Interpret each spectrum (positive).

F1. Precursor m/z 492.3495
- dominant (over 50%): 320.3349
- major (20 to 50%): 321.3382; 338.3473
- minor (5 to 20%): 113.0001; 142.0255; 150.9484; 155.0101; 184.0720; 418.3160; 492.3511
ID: No formula scored well. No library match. Eluted at 9.8 min.

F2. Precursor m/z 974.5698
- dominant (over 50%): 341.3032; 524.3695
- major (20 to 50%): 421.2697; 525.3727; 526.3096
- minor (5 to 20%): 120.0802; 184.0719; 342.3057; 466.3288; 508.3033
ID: No formula scored well. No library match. Eluted at 9.6 min.

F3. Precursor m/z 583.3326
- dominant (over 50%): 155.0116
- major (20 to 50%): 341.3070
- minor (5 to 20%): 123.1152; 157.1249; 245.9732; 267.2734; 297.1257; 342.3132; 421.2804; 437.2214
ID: No formula scored well. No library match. Eluted at 9.7 min.

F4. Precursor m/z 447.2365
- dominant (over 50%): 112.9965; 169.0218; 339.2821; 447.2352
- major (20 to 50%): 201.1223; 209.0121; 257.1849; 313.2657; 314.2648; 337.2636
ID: No formula scored well. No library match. Eluted at 10.9 min.

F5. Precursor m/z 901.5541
- dominant (over 50%): 169.0251 [C4H10O5P+]; 339.2871 [C21H39O3+]
- major (20 to 50%): 340.2904; 433.2697
- minor (5 to 20%): 187.0342 [C4H12O6P+]; 265.2508 [C18H33O+]; 341.2987; 434.2700; 448.2487; 473.2622 [C24H42O7P+]
ID: Best ion formula, uncertain: C44H87O14P2+. This ion alone may not settle the call. Eluted at 10.5 min.

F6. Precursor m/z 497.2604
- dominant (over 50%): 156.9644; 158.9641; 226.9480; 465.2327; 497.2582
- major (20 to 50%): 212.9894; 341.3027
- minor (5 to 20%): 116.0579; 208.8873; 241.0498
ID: Mass differences fit CH4O to 465.2327. No formula scored well. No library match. Eluted at 16.2 min.

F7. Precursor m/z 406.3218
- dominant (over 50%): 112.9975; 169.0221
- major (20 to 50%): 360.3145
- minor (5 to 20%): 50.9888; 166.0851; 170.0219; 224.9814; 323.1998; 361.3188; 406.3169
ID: Mass differences fit CH2O2 to 360.3145. No formula scored well. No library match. Eluted at 11.7 min.

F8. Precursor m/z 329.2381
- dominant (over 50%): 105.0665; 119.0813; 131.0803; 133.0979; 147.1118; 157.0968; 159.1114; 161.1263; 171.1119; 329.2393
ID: By mass alone: 147.1118 C6H15N2O2+. No formula scored well. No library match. Eluted at 10.8 min.

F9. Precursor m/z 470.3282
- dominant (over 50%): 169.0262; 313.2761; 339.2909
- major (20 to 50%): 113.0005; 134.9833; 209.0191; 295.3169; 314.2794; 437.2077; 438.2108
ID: No formula scored well. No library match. Eluted at 9.9 min.

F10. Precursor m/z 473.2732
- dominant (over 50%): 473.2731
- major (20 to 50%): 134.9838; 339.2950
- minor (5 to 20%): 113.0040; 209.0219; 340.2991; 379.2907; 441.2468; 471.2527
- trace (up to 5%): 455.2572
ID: Mass differences fit CH4O to 441.2468. No formula scored well. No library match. Eluted at 10.1 min.

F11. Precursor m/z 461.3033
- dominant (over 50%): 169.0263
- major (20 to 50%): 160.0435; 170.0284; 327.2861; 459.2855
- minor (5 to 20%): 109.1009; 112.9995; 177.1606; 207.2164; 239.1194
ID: By mass alone: 109.1009 C8H13+. No formula scored well. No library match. Eluted at 11.3 min.

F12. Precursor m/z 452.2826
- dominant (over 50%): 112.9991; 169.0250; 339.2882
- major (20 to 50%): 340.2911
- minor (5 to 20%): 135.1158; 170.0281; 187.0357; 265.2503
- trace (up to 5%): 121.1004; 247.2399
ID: Best ion formula, uncertain: C22H44O7P+. What was isolated is the M+1 isotope of that ion. Eluted at 10.0 min.

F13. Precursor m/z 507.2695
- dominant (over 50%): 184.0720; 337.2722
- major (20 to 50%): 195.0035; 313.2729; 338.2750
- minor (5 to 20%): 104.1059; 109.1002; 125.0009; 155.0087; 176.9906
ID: By mass alone: 109.1002 C8H13+, 104.1059 C5H14NO+. No formula scored well. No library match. Eluted at 9.3 min.

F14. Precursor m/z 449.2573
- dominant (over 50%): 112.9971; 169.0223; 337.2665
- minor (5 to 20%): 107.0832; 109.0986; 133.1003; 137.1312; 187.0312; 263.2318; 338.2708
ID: By mass alone: 169.0223 C6H5N2O4+, 137.1312 C10H17+, 133.1003 C10H13+. No formula scored well. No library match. Eluted at 9.5 min.

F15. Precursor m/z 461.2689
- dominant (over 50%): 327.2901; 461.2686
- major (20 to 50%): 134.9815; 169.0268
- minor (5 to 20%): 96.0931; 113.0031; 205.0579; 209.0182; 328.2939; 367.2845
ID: No formula scored well. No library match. Eluted at 10.5 min.

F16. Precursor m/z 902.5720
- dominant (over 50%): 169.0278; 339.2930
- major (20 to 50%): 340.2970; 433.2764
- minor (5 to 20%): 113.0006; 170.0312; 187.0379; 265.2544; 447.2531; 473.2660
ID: Best ion formula, uncertain: C47H85NO13P+. Eluted at 10.0 min.

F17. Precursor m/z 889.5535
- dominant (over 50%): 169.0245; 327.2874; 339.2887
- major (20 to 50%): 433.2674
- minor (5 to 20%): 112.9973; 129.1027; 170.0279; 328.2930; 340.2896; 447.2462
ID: No formula scored well. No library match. Eluted at 10.4 min.

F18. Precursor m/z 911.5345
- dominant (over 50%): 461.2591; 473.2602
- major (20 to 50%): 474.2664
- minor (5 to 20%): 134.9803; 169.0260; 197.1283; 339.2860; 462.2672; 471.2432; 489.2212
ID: No formula scored well. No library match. Eluted at 10.4 min.

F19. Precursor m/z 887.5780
- dominant (over 50%): 169.0260 [C4H10O5P+]
- major (20 to 50%): 341.3055 [C21H41O3+]
- minor (5 to 20%): 112.9996 [CH6O4P+]; 170.0270; 187.0352 [C4H12O6P+]; 342.3084; 435.2866; 475.2829; 476.2864
- trace (up to 5%): 436.2911
ID: Best ion formula, uncertain: C44H89O13P2+. This ion alone may not settle the call. Eluted at 11.3 min.

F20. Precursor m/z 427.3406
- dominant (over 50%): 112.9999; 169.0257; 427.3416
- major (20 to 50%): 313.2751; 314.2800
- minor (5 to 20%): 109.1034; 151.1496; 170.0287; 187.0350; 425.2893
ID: No formula scored well. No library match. Eluted at 11.2 min.

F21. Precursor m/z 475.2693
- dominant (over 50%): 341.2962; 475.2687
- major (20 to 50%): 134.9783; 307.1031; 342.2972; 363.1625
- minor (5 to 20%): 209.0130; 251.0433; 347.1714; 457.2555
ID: Mass differences fit H2O to 457.2555. No formula scored well. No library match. Eluted at 13.0 min.

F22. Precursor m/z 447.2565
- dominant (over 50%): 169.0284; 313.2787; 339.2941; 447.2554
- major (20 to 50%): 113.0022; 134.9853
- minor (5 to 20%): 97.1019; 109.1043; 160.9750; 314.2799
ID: No formula scored well. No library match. Eluted at 11.6 min.

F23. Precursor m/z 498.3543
- dominant (over 50%): 169.0247 [C4H10O5P+]; 341.3032 [C21H41O3+]
- major (20 to 50%): 112.9990 [CH6O4P+]
- minor (5 to 20%): 140.0662; 156.9657; 184.0715 [C5H15NO4P+]; 339.2889 [C21H39O3+]; 342.3072; 367.3167 [C23H43O3+]; 465.2335
ID: Likely formula C24H49O7P ([M+NH4]+, ion C24H53NO7P+). Eluted at 11.4 min.
Possible structures for C24H49O7P [M+NH4]+ (probability): CCCCCCCCCCCCCCCCCC(=O)OCC(O)COP(=O)(OC)OCC (in silico), p=16%; not listed, p=84%

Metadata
Species: Homo sapiens
MS platform: maXis
Study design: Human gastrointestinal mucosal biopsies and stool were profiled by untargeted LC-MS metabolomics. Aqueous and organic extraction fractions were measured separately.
Method: aqueous extract, maXis
Material: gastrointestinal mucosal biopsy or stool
Data set: Human dataset
